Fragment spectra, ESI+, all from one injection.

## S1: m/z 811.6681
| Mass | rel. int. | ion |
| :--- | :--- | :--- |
| 184.0441 | 100 |  |
| 751.6108 | 12 | C44H84N2O5P+ (C3H8O lost) |
| 752.5954 | 6 | C44H83NO6P+ (C3H9N lost) |
| 793.6855 | 20 |  |
-> Tentatively the lipid SM 42:3;O2 (C47H91N2O6P, [M+H]+). Confidence 0.64. Retention time: 22.6 min.

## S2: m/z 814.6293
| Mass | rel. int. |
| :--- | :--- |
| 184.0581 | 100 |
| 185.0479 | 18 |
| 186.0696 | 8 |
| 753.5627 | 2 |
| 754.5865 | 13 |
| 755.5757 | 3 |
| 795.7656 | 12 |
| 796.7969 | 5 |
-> Tentative composition C46H89NO8P+. A better scan would help confirm this. Retention time: 22.2 min.

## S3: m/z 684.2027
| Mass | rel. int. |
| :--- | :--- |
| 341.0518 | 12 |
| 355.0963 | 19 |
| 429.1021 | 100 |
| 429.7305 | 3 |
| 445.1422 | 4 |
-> Reads as siloxane background ion. A better scan would help confirm this. Confidence 0.93. Retention time: 21.9 min.

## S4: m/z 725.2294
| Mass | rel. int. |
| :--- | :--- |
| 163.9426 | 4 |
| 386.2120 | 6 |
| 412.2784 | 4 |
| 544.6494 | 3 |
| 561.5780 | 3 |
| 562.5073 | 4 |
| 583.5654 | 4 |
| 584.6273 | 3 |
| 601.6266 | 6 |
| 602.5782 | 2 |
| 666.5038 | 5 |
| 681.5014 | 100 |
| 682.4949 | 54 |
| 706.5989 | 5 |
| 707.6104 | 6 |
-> Tentative composition C33H41O18+. A better scan would help confirm this. Much of the strong signal is not assigned to this ion. Retention time: 21.8 min.

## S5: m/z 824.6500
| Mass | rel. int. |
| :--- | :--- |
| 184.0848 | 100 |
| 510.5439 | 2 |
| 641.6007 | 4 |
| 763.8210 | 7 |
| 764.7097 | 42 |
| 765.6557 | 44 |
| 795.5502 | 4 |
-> Tentative composition C48H91NO7P+. A better scan would help confirm this. Retention time: 22.7 min.

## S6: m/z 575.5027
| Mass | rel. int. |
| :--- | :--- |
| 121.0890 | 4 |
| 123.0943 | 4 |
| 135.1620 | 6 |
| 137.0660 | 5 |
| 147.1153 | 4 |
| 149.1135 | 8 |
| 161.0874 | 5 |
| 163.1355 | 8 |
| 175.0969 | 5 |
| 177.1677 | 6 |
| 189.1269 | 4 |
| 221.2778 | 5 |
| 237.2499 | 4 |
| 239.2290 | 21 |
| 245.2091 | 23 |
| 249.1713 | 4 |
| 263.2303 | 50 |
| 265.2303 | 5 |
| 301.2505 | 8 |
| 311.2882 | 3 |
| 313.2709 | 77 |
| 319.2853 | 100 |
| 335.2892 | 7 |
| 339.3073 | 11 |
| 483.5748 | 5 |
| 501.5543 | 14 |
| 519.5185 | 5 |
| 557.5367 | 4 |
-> Composition C37H67O4+; not identified further. A better scan would help confirm this. Retention time: 22.5 min.

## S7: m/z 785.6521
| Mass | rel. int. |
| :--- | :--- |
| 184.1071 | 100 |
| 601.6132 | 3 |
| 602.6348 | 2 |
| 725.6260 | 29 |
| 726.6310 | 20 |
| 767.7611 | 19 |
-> Tentative composition C45H90N2O6P+. A better scan would help confirm this. Much of the strong signal is not assigned to this ion. Retention time: 22.0 min.

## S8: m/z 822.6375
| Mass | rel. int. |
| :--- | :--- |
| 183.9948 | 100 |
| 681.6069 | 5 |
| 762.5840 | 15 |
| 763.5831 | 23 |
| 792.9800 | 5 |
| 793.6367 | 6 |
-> Probably PC O-40:5, C48H88NO7P, as [M+H]+. A better scan would help confirm this. Confidence 0.79. Retention time: 22.4 min.

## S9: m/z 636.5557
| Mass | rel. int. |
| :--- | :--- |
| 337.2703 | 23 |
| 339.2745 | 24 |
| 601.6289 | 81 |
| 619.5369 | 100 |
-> Tentative composition C39H74NO5+. Retention time: 22.7 min.

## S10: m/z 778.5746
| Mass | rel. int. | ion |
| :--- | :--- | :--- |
| 361.3012 | 5 |  |
| 387.3177 | 39 |  |
| 392.3192 | 100 |  |
| 392.9851 | 3 |  |
| 418.3325 | 30 | C26H44NO3+ |
| 637.5917 | 6 | C44H77O2+ |
| 760.6612 | 19 |  |
-> Tentative composition C45H81NO7P+. A better scan would help confirm this. Confidence 0.71. Retention time: 22.0 min.

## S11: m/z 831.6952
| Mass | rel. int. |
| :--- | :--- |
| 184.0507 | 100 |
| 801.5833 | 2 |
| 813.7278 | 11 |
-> Tentative composition C47H96N2O7P+. A better scan would help confirm this. Retention time: 22.6 min.

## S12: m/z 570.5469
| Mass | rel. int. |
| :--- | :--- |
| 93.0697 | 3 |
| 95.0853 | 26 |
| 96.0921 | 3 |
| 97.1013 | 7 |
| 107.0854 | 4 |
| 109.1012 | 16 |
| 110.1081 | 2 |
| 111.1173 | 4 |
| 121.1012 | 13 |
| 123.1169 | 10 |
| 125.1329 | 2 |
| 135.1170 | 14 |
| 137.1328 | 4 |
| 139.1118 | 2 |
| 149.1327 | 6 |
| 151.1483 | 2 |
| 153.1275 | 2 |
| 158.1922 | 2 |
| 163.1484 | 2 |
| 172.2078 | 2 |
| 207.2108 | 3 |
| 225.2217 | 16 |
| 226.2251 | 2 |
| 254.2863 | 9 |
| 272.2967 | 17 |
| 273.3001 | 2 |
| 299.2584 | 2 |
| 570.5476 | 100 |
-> Fragments with one fitting formula: 163.1484 C12H19+, 153.1275 C10H17O+, 151.1483 C11H19+, 149.1327 C11H17+, 139.1118 C9H15O+, 137.1328 C10H17+, 135.1170 C10H15+, 125.1329 C9H17+, 123.1169 C9H15+, 121.1012 C9H13+, 111.1173 C8H15+, 109.1012 C8H13+, 107.0854 C8H11+, 97.1013 C7H13+, 95.0853 C7H11+, 93.0697 C7H9+. Retention time: 22.7 min.

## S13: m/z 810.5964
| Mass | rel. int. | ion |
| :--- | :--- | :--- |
| 146.9819 | 100 | C2H5NaO4P+ |
| 184.0735 | 30 |  |
| 265.2528 | 2 |  |
| 467.2537 | 7 | C23H41NaO6P+ |
| 605.5508 | 55 | C39H73O4+ |
| 626.5740 | 3 |  |
| 627.5321 | 85 |  |
| 628.5392 | 3 |  |
| 751.5246 | 28 | C41H77NaO8P+ (C3H9N lost) |
| 810.5993 | 12 | precursor |
-> Tentative composition C44H86NNaO8P+. A better scan would help confirm this. Confidence 0.88. Retention time: 22.1 min.

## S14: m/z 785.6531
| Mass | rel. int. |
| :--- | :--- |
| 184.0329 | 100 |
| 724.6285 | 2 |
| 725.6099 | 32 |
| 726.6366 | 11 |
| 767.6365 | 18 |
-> Tentative composition C45H90N2O6P+. A better scan would help confirm this. Retention time: 22.7 min.

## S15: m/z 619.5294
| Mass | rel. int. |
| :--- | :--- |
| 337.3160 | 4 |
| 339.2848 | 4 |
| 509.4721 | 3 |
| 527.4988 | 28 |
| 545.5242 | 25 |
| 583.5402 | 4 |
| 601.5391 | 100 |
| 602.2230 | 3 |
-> Tentative composition C39H71O5+. A better scan would help confirm this. Much of the strong signal is not assigned to this ion. Retention time: 22.6 min.

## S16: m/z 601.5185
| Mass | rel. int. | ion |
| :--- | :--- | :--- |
| 93.0697 | 6 | C7H9+ |
| 95.0853 | 26 | C7H11+ |
| 97.1010 | 9 | C7H13+ |
| 107.0854 | 6 | C8H11+ |
| 109.1012 | 19 | C8H13+ |
| 111.1168 | 4 | C8H15+ |
| 119.0855 | 2 | C9H11+ |
| 121.1012 | 15 | C9H13+ |
| 123.1169 | 11 | C9H15+ |
| 133.1013 | 4 | C10H13+ |
| 135.1170 | 14 | C10H15+ |
| 137.1327 | 6 | C10H17+ |
| 147.1170 | 4 | C11H15+ |
| 149.1326 | 8 | C11H17+ |
| 151.1483 | 4 | C11H19+ |
| 161.1328 | 4 | C12H17+ |
| 163.1484 | 6 | C12H19+ |
| 165.1639 | 3 | C12H21+ |
| 175.1483 | 4 | C13H19+ |
| 189.1641 | 2 | C14H21+ |
| 245.2267 | 5 | C18H29+ |
| 247.2423 | 5 | C18H31+ |
| 263.2373 | 15 | C18H31O+ |
| 265.2528 | 9 | C18H33O+ |
| 509.4718 | 2 | C36H61O+ (C3H8O3 lost) |
| 527.4829 | 8 | C36H63O2+ (C3H6O2 lost) |
| 545.4935 | 14 | C36H65O3+ (C3H4O lost) |
| 601.5194 | 100 | precursor |
-> Tentative composition C39H69O4+. Confidence 0.85. Retention time: 22.5 min.

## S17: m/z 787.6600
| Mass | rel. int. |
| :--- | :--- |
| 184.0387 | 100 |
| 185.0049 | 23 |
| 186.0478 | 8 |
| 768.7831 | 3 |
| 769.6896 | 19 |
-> Tentatively the lipid SM 40:2;O2 (C45H89N2O6P, [M+H]+). What was isolated is the M+2 isotope of that ion. Confidence 0.53. Retention time: 22.4 min.

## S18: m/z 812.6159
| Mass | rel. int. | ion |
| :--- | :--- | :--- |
| 184.0942 | 100 | C7H15NNaO3+ |
| 628.6706 | 5 | C42H87NNa+ |
| 629.7552 | 3 |  |
| 687.6943 | 2 |  |
| 688.6519 | 3 |  |
| 751.6812 | 4 |  |
| 752.6661 | 51 |  |
| 753.6584 | 20 |  |
| 754.6583 | 5 |  |
-> Tentative composition C44H88NNaO8P+. A better scan would help confirm this. Confidence 0.67. Retention time: 22.0 min.

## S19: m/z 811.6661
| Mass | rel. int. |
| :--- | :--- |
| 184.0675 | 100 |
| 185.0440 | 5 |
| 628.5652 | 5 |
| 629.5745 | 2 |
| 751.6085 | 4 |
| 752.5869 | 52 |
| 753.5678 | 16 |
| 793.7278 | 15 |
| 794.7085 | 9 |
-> Composition C47H92N2O6P+; not identified further. A better scan would help confirm this. Retention time: 22.2 min.

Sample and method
Instrument: LTQ Velos ETD
Sample: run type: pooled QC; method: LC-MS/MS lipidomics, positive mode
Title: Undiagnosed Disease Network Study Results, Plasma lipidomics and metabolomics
